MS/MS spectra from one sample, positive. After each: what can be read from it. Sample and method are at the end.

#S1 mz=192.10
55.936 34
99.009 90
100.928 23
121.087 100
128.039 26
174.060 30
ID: Reads as inorganic or metal-containing ion. This scan alone may not settle the call. Confidence 0.78. It comes off at 449 s.

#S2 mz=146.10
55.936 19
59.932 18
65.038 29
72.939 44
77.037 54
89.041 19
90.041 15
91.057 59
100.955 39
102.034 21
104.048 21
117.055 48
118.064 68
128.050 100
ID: Reads as inorganic or metal-containing ion. This scan alone may not settle the call. Confidence 0.78. It comes off at 449 s.

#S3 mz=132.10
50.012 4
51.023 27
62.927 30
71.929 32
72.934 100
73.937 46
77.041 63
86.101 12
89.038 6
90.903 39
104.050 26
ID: Unknown. The spectrum may be mixed. It comes off at 449 s.

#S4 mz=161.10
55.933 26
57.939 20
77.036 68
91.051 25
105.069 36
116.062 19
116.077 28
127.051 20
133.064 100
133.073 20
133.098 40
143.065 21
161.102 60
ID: Reads as inorganic or metal-containing ion. This scan alone may not settle the call. Confidence 0.78. It comes off at 449 s.

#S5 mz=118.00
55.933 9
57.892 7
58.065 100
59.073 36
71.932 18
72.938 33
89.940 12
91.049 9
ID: Reads as inorganic or metal-containing ion. Confidence 0.80. It comes off at 450 s.

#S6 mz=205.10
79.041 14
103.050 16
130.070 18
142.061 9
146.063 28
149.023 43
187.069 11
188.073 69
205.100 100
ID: Reads as inorganic or metal-containing ion. This scan alone may not settle the call. Confidence 0.78. The spectrum may be mixed. It comes off at 450 s.

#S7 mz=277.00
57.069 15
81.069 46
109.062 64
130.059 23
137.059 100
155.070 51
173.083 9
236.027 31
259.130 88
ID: Reads as inorganic or metal-containing ion. This scan alone may not settle the call. Confidence 0.78. It comes off at 450 s.

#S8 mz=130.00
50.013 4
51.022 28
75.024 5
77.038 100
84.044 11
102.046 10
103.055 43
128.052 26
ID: Reads as inorganic or metal-containing ion. This scan alone may not settle the call. Confidence 0.78. It comes off at 450 s.

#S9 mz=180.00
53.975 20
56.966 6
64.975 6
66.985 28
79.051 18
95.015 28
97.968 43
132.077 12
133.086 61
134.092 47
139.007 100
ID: Likely calcium adduct ion: CaC6H8N2S+. Confidence 0.60. It comes off at 450 s.

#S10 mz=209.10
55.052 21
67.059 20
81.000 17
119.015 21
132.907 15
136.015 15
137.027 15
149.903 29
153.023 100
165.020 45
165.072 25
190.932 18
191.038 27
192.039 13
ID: Reads as inorganic or metal-containing ion. This scan alone may not settle the call. Confidence 0.78. It comes off at 450 s.

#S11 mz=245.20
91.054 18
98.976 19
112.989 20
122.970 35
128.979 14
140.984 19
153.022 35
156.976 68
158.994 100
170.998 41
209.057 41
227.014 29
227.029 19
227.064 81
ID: Reads as inorganic or metal-containing ion. This scan alone may not settle the call. Confidence 0.78. It comes off at 450 s.

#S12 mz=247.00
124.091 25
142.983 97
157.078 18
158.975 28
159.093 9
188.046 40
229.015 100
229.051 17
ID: Reads as inorganic or metal-containing ion. This scan alone may not settle the call. Confidence 0.78. It comes off at 450 s.

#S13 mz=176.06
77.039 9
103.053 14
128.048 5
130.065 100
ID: Reads as inorganic or metal-containing ion. This scan alone may not settle the call. Confidence 0.78. It comes off at 451 s.

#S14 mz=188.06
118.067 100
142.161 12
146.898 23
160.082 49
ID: Reads as inorganic or metal-containing ion. This scan alone may not settle the call. Confidence 0.78. It comes off at 451 s.

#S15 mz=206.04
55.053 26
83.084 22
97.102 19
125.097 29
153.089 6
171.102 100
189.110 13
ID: Reads as inorganic or metal-containing ion. This scan alone may not settle the call. Confidence 0.78. It comes off at 451 s.

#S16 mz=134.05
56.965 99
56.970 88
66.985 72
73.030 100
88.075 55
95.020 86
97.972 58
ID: Reads as inorganic or metal-containing ion. This scan alone may not settle the call. Confidence 0.78. It comes off at 451 s.

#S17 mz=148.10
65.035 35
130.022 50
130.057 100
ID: Reads as inorganic or metal-containing ion. This scan alone may not settle the call. Confidence 0.73. It comes off at 451 s.

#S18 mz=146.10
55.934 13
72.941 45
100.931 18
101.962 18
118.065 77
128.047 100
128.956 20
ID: Reads as inorganic or metal-containing ion. This scan alone may not settle the call. Confidence 0.78. It comes off at 452 s.

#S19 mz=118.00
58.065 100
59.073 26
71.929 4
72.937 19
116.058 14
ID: Reads as inorganic or metal-containing ion. This scan alone may not settle the call. Confidence 0.78. It comes off at 452 s.

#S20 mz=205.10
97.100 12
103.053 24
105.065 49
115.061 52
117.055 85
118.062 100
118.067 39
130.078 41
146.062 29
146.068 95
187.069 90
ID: Reads as inorganic or metal-containing ion. This scan alone may not settle the call. Confidence 0.78. It comes off at 452 s.

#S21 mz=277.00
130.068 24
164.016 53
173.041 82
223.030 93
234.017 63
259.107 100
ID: Reads as inorganic or metal-containing ion. This scan alone may not settle the call. Confidence 0.78. It comes off at 452 s.

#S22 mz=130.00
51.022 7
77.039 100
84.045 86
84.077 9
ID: Reads as inorganic or metal-containing ion. This scan alone may not settle the call. Confidence 0.78. It comes off at 452 s.

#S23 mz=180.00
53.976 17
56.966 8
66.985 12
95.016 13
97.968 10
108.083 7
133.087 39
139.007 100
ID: Likely calcium adduct ion: CaC6H8N2S+. Confidence 0.60. It comes off at 453 s.

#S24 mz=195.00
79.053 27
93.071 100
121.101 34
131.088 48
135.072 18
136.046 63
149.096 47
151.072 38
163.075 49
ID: No confident match or formula. It comes off at 453 s.

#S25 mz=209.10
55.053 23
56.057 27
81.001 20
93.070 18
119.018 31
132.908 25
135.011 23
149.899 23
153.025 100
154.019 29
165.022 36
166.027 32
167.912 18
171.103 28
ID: Reads as inorganic or metal-containing ion. This scan alone may not settle the call. Confidence 0.78. It comes off at 453 s.

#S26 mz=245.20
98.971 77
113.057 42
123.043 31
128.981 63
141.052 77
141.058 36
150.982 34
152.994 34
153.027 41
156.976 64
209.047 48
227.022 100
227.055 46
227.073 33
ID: Reads as inorganic or metal-containing ion. This scan alone may not settle the call. Confidence 0.78. It comes off at 453 s.

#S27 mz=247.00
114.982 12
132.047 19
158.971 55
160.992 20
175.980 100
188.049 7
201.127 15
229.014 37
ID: Reads as inorganic or metal-containing ion. This scan alone may not settle the call. Confidence 0.78. It comes off at 453 s.

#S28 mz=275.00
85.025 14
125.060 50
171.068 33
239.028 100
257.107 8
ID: Unknown. It comes off at 453 s.

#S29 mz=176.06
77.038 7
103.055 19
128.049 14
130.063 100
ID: Reads as inorganic or metal-containing ion. This scan alone may not settle the call. Confidence 0.78. It comes off at 454 s.

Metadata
Source: Mus musculus
MS platform: ABI Sciex 5600 TripleTOF
Preparation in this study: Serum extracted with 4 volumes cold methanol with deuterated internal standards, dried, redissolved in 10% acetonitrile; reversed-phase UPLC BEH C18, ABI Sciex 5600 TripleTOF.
Genotype: Ahr knockout (Ahr-/-)
Material: serum
Treatment: none (chow diet)
This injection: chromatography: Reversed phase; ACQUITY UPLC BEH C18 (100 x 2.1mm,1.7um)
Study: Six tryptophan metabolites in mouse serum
